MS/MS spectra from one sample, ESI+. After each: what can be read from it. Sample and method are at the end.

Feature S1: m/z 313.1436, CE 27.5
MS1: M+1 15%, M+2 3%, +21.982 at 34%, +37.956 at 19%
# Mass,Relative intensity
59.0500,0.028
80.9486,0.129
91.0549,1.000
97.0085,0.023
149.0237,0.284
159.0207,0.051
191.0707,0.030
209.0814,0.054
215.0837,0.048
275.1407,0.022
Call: [M+H]+ of C19H20O4; probably Benzyl butyl phthalate, CCCCOC(=O)c1ccccc1C(=O)OCc1ccccc1 or a near isomer. Elutes at 79 s.
Annotated peaks: 91.0549: C7H7+ | 149.0237: C8H5O3+ (loss of C11H16O) | 209.0814: C11H13O4+ (loss of C8H8)
Ranked candidates for C19H20O4 [M+H]+: Benzyl butyl phthalate, CCCCOC(=O)c1ccccc1C(=O)OCc1ccccc1 (0.82) | none of these (0.18)

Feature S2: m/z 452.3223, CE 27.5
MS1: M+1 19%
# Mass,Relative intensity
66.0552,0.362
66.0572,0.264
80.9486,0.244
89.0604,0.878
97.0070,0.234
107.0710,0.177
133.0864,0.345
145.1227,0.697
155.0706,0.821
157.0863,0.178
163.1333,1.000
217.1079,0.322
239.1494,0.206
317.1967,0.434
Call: Tentatively Bis[2-(2-butoxyethoxy)ethyl] hexandioate, CCCCOCCOCCOC(=O)CCCCC(=O)OCCOCCOCCCC (C22H42O8, [M+NH4]+). Elutes at 79 s.
Annotated peaks: 89.0604: C4H9O2+ | 107.0710: C4H11O3+ | 133.0864: C6H13O3+ | 145.1227: C8H17O2+ | 155.0706: C8H11O3+ | 157.0863: C8H13O3+ | 163.1333: C8H19O3+ | 217.1079: C10H17O5+ | 239.1494: C10H23O6+
Ranked candidates for C22H42O8 [M+NH4]+: Bis[2-(2-butoxyethoxy)ethyl] hexandioate, CCCCOCCOCCOC(=O)CCCCC(=O)OCCOCCOCCCC (0.69) | none of these (0.31)

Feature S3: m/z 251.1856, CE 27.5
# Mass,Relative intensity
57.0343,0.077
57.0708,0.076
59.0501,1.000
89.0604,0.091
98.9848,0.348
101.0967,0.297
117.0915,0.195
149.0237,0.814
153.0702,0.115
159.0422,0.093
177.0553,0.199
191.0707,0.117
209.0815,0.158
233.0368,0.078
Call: Likely formula C12H26O5 ([M+H]+, ion C12H27O5+). The spectrum may be mixed. Elutes at 80 s.

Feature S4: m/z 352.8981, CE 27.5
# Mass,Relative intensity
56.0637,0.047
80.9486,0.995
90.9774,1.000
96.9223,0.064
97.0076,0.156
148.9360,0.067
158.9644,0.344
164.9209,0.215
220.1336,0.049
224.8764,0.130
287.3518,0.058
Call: Likely inorganic or metal-containing ion. Elutes at 81 s.

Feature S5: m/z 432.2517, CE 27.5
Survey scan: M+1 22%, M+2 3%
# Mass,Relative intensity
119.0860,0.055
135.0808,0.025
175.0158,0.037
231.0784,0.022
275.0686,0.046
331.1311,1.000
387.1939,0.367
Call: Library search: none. Tentative formulas, best first: C21H39NO6P+ (score 0.86, explains 100%). The first would be C21H38NO6P as [M+H]+. Assuming C21H39NO6P+: peaks explained: 387.1939 C19H32O6P+, 331.1311 C15H24O6P+, 275.0686 C11H16O6P+, 119.0860 C9H11+. Precursor loses C2H7N to 387.1939. Elutes at 82 s.

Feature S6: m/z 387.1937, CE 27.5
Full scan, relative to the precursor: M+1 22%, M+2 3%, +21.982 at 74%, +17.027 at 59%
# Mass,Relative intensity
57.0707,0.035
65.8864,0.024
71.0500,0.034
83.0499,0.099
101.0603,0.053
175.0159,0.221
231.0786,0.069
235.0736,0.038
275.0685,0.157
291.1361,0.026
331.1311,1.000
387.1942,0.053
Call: Ion formula probably C21H27N2O5+. Elutes at 82 s.

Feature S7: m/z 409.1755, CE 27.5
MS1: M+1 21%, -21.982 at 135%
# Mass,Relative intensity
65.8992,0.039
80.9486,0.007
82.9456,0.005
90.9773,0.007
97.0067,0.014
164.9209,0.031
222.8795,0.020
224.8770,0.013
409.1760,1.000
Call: Ion formula probably C21H26N2NaO5+. Another ion of the same compound would help confirm this. Elutes at 82 s.

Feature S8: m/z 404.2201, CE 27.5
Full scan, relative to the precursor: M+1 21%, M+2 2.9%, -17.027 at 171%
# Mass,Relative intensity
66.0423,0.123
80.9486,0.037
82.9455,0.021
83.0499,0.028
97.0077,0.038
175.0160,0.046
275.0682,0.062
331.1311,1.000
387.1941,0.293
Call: Likely metal adduct ion. Elutes at 82 s.

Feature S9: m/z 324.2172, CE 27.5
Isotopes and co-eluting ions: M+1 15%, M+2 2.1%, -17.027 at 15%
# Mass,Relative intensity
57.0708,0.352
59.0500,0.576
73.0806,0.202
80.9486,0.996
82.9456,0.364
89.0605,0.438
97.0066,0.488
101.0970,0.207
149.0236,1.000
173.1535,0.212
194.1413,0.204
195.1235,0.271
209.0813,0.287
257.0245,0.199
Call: Ion formula probably C18H30NO4+. This scan alone may not settle the call. Elutes at 82 s.
Annotated peaks: 57.0708: C4H9+ | 59.0500: C3H7O+ | 101.0970: C6H13O+ | 149.0236: C8H5O3+ (loss of C10H25NO) | 173.1535: C10H21O2+ (loss of C8H9NO2) | 209.0813: C11H13O4+ (loss of C7H17N)

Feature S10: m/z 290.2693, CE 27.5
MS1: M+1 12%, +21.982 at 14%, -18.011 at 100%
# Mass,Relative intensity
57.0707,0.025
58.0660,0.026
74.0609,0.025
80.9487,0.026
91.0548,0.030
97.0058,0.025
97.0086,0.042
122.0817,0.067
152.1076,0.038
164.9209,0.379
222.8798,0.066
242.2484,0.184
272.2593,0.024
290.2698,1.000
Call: Likely formula C16H36NO3 ([M]+, ion C16H36NO3+). Elutes at 82 s.

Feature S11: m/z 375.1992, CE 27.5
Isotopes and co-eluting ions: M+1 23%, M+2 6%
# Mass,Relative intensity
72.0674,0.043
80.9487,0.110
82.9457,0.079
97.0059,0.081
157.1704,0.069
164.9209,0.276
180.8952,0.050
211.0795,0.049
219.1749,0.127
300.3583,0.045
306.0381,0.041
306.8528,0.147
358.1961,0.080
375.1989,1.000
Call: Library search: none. No confident formula. Low-mass fragments fit 157.1704 C9H21N2+. Elutes at 84 s.

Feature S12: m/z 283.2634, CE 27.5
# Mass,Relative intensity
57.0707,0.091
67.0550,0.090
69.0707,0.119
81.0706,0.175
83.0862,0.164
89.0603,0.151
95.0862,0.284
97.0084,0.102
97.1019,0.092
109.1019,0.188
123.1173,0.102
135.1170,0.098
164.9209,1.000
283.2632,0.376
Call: Likely formula C18H34O2 ([M+H]+, ion C18H35O2+). The spectrum may be mixed. Elutes at 84 s.
Annotated peaks: 57.0707: C4H9+ | 67.0550: C5H7+ | 69.0707: C5H9+ | 81.0706: C6H9+ | 83.0862: C6H11+ | 95.0862: C7H11+ (loss of C11H24O2) | 97.1019: C7H13+ (loss of C11H22O2) | 109.1019: C8H13+ (loss of C10H22O2) | 123.1173: C9H15+ (loss of C9H20O2) | 135.1170: C10H15+ (loss of C8H20O2) | 283.2632: C18H35O2+ (precursor)

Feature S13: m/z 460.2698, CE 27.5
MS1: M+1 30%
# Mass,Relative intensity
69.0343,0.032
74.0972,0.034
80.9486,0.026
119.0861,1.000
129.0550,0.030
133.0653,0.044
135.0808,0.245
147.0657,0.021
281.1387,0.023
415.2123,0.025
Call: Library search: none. Tentative formulas, best first: C26H38NO6+ (score 0.89, explains 66%). Assuming C26H38NO6+: main product ions: 135.0808 C9H11O+, 133.0653 C9H9O+, 119.0861 C9H11+. Elutes at 84 s.

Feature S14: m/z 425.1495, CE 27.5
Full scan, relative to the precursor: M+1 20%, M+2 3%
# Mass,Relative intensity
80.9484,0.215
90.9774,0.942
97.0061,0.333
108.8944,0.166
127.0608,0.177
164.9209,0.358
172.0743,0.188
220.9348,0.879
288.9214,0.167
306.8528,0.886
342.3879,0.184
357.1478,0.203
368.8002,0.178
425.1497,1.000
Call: Ion formula probably C21H26KN2O5+. Another ion of the same compound would help confirm this. Some main peaks are unassigned, so the spectrum may be mixed. Elutes at 84 s.

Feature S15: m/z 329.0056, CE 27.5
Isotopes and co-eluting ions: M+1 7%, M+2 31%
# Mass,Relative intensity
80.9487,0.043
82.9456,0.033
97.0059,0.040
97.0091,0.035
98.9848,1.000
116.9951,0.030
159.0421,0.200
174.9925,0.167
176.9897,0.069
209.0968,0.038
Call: Ion formula probably C9H19Cl3O4P+. What was isolated is the M+2 isotope of that ion. Elutes at 86 s.

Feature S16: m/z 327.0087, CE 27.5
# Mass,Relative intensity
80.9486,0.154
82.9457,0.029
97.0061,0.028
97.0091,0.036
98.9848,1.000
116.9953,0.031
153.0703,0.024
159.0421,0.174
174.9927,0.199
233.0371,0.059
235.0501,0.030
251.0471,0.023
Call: Ion formula probably C9H19Cl3O4P+. The spectrum may be mixed. Elutes at 86 s.

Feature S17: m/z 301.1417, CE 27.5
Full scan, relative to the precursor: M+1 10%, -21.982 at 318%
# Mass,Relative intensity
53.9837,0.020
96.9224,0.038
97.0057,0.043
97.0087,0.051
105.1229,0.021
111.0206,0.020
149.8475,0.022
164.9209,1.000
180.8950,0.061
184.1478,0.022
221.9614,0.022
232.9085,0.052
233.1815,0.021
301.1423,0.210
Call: Ion formula C16H22NaO4+; adduct and structure open. Another ion of the same compound would help confirm this. Some main peaks are unassigned, so the spectrum may be mixed. Elutes at 86 s.

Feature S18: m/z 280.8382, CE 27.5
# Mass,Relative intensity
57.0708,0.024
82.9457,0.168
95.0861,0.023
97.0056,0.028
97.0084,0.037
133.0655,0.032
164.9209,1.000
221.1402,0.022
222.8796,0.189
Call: Likely inorganic or metal-containing ion. The spectrum may be mixed. Elutes at 89 s.

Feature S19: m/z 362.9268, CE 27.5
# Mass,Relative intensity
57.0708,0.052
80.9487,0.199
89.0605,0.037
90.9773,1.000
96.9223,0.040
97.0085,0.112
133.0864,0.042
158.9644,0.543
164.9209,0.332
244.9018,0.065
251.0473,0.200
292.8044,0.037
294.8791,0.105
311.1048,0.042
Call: Reads as salt cluster ion (C5H5O10Na6+). The spectrum may be mixed. Elutes at 89 s.

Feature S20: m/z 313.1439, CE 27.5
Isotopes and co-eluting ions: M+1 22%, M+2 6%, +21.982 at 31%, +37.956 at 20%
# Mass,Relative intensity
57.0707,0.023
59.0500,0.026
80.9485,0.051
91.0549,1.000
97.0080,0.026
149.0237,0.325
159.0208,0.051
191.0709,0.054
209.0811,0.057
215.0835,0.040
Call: [M+H]+ of C19H20O4; probably Benzyl butyl phthalate, CCCCOC(=O)c1ccccc1C(=O)OCc1ccccc1 or a near isomer. Class: Benzene and substituted derivatives. Elutes at 90 s.
Annotated peaks: 91.0549: C7H7+ | 149.0237: C8H5O3+ (loss of C11H16O) | 191.0709: C11H11O3+ (loss of C8H10O) | 209.0811: C11H13O4+ (loss of C8H8)
Ranked candidates for C19H20O4 [M+H]+: Benzyl butyl phthalate, CCCCOC(=O)c1ccccc1C(=O)OCc1ccccc1 (0.83) | none of these (0.17)

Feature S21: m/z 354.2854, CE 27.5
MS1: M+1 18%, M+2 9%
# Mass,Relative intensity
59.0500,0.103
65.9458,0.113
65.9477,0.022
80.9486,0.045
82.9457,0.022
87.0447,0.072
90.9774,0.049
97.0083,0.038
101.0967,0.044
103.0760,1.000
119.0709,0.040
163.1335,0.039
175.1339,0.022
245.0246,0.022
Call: Tentatively CCCCOCCOCCOCOCCOCCOCCCC (C17H36O6, [M+NH4]+). Elutes at 90 s.
Annotated peaks: 59.0500: C3H7O+ | 87.0447: C4H7O2+ | 101.0967: C6H13O+ | 103.0760: C5H11O2+ | 119.0709: C5H11O3+
Ranked candidates for C17H36O6 [M+NH4]+: CCCCOCCOCCOCOCCOCCOCCCC (0.59) | none of these (0.41)

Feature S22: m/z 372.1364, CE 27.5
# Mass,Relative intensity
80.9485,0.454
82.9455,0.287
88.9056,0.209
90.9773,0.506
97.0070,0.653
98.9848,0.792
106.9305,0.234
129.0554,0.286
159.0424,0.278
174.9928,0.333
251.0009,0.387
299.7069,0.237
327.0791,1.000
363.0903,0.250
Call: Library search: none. No confident formula. Precursor loses C2H7N to 327.0791. Low-mass fragments fit 129.0554 C6H9O3+. The spectrum may be mixed. Elutes at 91 s.

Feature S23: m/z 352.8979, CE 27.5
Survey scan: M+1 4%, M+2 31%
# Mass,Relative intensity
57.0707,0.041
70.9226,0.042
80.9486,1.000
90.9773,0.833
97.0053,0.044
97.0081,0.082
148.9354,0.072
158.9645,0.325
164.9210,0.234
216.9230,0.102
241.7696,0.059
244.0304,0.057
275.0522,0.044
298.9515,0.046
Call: Likely inorganic or metal-containing ion. Elutes at 91 s.

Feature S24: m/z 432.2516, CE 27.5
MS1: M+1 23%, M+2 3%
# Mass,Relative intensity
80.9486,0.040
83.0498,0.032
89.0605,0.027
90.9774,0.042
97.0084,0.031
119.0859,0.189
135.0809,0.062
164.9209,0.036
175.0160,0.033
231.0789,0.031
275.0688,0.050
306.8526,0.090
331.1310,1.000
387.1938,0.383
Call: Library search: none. Tentative formulas, best first: C21H39NO6P+ (score 0.72, explains 63%). Assuming C21H39NO6P+: fragments: 387.1938 C19H32O6P+, 331.1310 C15H24O6P+, 275.0688 C11H16O6P+, 135.0809 C9H11O+, 119.0859 C9H11+. Precursor loses C2H7N to 387.1938. Elutes at 92 s.

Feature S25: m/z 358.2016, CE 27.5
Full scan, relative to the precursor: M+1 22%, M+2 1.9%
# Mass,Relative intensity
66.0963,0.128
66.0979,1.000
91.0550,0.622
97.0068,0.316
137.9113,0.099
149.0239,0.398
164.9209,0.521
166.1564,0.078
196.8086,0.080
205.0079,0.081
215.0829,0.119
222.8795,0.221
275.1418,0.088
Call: Ion formula probably C21H28NO4+. This scan alone may not settle the call. Some main peaks are unassigned, so the spectrum may be mixed. Elutes at 93 s.

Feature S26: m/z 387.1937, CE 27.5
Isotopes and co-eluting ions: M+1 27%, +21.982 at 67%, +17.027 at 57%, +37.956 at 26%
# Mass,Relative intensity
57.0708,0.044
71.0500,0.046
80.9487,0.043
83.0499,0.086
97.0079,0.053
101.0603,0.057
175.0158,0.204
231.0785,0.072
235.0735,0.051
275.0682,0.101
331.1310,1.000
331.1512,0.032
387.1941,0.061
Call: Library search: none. Tentative formulas, best first: C19H32O6P+ (score 0.67, explains 54%). The first would be C19H31O6P as [M+H]+. Assuming C19H32O6P+: fragment formulas: 331.1310 C15H24O6P+, 275.0682 C11H16O6P+, 235.0735 C9H16O5P+, 231.0785 C10H16O4P+, 175.0158 C6H8O4P+, 101.0603 C5H9O2+, 83.0499 C5H7O+, 71.0500 C4H7O+, 57.0708 C4H9+. Precursor loses C4H8 to 331.1310. Elutes at 93 s.

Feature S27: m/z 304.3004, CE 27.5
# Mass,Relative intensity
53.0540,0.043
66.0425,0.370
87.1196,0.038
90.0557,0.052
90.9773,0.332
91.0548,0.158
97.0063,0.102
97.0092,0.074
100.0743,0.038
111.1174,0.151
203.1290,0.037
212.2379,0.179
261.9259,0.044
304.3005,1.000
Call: Ion formula C21H38N+; adduct and structure open. This scan alone may not settle the call. The spectrum may be mixed. Elutes at 94 s.

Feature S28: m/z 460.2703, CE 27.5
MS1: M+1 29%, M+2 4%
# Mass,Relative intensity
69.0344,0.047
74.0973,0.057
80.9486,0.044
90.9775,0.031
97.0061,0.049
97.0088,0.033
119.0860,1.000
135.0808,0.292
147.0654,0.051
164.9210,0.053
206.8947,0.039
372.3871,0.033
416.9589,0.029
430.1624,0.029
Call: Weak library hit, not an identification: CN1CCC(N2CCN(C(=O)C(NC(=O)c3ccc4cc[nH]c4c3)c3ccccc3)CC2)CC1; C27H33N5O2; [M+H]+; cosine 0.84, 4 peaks. Tentative formulas, best first: C26H38NO6+ (score 0.33, explains 41%). Low-mass fragments fit 147.0654 C6H11O4+, 135.0808 C9H11O+, 119.0860 C9H11+. Elutes at 95 s.

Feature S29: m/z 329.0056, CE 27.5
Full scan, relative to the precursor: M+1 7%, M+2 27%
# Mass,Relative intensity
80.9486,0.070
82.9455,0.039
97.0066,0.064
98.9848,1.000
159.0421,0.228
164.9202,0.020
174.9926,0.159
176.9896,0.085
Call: Ion formula probably C9H19Cl3O4P+. What was isolated is the M+2 isotope of that ion. Elutes at 96 s.

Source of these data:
Source: Homo sapiens
Instrument: Thermo Q Exactive Orbitrap
Method: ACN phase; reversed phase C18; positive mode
Treatment: adipogenic differentiation cocktail
Time: day 19
Material: Adipocyte spheroids
Extract: ACN phase
Strain: TERT-hWA
Data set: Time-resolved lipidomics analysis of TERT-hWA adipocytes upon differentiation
